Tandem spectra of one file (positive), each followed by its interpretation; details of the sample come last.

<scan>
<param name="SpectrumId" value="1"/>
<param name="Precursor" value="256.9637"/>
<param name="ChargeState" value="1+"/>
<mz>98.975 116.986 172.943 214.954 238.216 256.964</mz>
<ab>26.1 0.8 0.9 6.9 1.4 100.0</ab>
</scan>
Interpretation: Likely inorganic or metal-containing ion. tR 239 s.

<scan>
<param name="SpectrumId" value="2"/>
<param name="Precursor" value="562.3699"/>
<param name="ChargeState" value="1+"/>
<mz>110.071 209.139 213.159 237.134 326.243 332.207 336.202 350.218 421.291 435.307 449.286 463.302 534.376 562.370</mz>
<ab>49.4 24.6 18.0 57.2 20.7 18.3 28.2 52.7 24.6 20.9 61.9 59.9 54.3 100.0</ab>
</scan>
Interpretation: Likely formula C28H47N7O5 ([M+H]+, ion C28H48N7O5+). Likely class: Carboxylic acids and derivatives. tR 240 s.
Peaks:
  110.071 C5H8N3+
  209.139 C10H17N4O+
  213.159 C11H21N2O2+
  237.134 C11H17N4O2+
  326.243 C17H32N3O3+
  332.207 C17H26N5O2+
  336.202 C16H26N5O3+
  350.218 C17H28N5O3+
  421.291 C21H37N6O3+
  435.307 C22H39N6O3+
  449.286 C22H37N6O4+
  463.302 C23H39N6O4+ loss of C5H9NO
  534.376 C27H48N7O4+ loss of CO
  562.370 C28H48N7O5+ (precursor)

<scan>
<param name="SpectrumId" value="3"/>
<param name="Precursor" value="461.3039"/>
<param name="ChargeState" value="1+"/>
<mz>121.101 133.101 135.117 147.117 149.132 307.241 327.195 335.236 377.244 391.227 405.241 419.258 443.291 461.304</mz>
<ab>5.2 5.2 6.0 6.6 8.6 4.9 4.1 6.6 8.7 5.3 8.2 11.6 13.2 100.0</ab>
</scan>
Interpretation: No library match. Formula: undetermined. Losses from the precursor: C3H6 to 419.258, C4H8 to 405.241. Fragments with one fitting formula: 149.132 C11H17+, 147.117 C11H15+, 135.117 C10H15+, 133.101 C10H13+, 121.101 C9H13+. tR 243 s.

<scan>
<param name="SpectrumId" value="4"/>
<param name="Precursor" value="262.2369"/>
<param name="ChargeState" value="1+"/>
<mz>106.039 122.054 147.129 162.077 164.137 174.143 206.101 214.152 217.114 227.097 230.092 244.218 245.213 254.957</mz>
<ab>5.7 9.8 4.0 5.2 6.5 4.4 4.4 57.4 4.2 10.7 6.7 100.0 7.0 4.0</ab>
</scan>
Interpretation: Best ion formula, uncertain: C14H32NO3+. Much of the strong signal is not assigned to this ion. tR 243 s.

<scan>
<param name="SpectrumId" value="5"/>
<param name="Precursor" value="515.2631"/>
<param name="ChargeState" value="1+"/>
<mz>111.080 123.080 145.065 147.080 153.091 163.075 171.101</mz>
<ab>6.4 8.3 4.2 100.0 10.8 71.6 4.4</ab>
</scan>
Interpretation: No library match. Ranked ion formulas (unconfirmed): C29H39O8+ (score 0.84, explains 97%). Under C29H39O8+: fragment formulas: 171.101 C9H15O3+, 163.075 C10H11O2+, 153.091 C9H13O2+, 147.080 C10H11O+, 145.065 C10H9O+, 123.080 C8H11O+, 111.080 C7H11O+. tR 245 s.

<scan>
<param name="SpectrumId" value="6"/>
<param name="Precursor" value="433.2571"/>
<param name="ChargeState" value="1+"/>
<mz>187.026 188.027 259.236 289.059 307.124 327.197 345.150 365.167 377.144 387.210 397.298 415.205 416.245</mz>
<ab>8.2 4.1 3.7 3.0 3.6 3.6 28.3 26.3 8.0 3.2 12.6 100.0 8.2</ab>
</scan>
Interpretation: Best ion formula, uncertain: C25H37O6+. A better scan would help confirm this. Much of the strong signal is not assigned to this ion. tR 245 s.

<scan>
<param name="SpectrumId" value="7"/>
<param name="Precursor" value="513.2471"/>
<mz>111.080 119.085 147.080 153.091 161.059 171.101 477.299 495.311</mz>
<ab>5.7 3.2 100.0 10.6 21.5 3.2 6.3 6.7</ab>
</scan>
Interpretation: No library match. Ranked ion formulas (unconfirmed): C29H37O8+ (score 0.53, explains 85%). Under C29H37O8+: fragment formulas: 161.059 C10H9O2+, 153.091 C9H13O2+, 147.080 C10H11O+, 111.080 C7H11O+. tR 251 s.

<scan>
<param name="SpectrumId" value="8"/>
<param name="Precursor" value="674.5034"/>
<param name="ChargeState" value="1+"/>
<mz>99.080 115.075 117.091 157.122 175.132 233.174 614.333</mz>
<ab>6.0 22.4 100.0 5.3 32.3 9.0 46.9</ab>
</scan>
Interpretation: Tentatively PPG (11), CC(O)COC(C)COC(C)COC(C)COC(C)COC(C)COC(C)COC(C)COC(C)COC(C)COC(C)CO (C33H68O12, [M+NH4]+). Likely class: Organooxygen compounds. tR 257 s.
Possible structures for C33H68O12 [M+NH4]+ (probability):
  0.69 PPG (11), CC(O)COC(C)COC(C)COC(C)COC(C)COC(C)COC(C)COC(C)COC(C)COC(C)COC(C)CO
  0.31 not listed
Peaks:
  99.080 C6H11O+
  115.075 C6H11O2+
  117.091 C6H13O2+
  157.122 C9H17O2+
  175.132 C9H19O3+
  233.174 C12H25O4+

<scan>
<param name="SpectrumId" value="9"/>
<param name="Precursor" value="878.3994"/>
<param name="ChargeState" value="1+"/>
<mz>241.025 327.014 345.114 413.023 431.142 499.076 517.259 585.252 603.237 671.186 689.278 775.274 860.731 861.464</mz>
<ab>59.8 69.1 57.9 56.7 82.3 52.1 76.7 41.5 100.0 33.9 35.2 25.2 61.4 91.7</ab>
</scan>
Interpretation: Best ion formula, uncertain: C40H64NO20+. This ion alone may not settle the call. tR 261 s.
Peaks:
  345.114 C25H15NO+•
  431.142 C33H19O+
  499.076 C13H23O20+
  585.252 C28H41O13+
  603.237 C23H41NO17+•
  671.186 C25H37NO20+•

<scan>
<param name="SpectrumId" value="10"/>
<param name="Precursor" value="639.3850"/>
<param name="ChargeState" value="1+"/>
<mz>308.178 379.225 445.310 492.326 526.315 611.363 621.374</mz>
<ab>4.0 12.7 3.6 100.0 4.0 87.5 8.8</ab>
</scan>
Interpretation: Best ion formula, uncertain: C34H51N6O6+. A better scan would help confirm this. tR 266 s.
Peaks:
  611.363 C33H49N5O6+•
  621.374 C34H49N6O5+ loss of H2O

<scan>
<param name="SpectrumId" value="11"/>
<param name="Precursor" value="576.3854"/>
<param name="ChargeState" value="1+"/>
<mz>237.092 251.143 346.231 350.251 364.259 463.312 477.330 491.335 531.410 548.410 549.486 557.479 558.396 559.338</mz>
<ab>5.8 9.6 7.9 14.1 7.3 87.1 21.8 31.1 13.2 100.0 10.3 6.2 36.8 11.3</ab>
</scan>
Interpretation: Best ion formula, uncertain: C29H50N7O5+. A better scan would help confirm this. tR 267 s.

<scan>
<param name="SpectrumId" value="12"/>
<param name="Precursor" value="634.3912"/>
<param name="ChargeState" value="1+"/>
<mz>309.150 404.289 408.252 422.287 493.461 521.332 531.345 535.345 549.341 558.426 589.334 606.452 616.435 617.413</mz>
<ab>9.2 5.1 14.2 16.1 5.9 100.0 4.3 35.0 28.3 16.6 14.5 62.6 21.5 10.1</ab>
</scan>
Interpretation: Best ion formula, uncertain: C31H52N7O7+. A better scan would help confirm this. tR 278 s.
Peaks:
  309.150 C9H21N6O6+
  404.289 C23H38N3O3+
  408.252 C26H34NO3+
  521.332 C27H45N4O6+
  589.334 C29H45N6O7+ loss of C2H7N

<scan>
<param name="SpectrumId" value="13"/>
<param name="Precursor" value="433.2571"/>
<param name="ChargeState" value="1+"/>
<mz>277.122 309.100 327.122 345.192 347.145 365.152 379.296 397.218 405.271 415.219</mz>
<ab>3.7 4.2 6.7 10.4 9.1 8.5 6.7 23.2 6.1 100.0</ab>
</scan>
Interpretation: The ion is C25H37O6+. A better scan would help confirm this. Much of the strong signal is not assigned to this ion. tR 278 s.

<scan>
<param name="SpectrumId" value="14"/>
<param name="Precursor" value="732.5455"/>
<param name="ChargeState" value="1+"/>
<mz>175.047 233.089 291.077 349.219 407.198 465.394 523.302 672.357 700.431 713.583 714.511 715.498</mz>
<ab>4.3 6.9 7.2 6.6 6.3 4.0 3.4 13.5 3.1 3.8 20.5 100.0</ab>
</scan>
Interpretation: The ion is C36H78NO13+. A better scan would help confirm this. Much of the strong signal is not assigned to this ion. tR 279 s.

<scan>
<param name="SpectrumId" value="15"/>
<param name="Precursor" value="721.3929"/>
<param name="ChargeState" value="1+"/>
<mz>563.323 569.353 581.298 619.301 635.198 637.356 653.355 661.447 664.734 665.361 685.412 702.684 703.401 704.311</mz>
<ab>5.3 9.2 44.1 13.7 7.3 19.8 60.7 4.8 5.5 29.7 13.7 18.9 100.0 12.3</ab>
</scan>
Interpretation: Best ion formula, uncertain: C43H53N4O6+. A better scan would help confirm this. tR 288 s.

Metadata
Source given for the study: soil microbial community
Mass spectrometer: LTQ Orbitrap Velos Pro
This injection: treatment: rewetting with water to 19% gravimetric water; time: 90 min after wet-up; method: LC-MS/MS positive mode, reversed-phase lipidomics; material: arid grassland soil
Study: Influence of drought and wet-up on the soil lipidome (PNNL Soils SFA)
Tags: soil lipidomics, drought, wet-up
Accession: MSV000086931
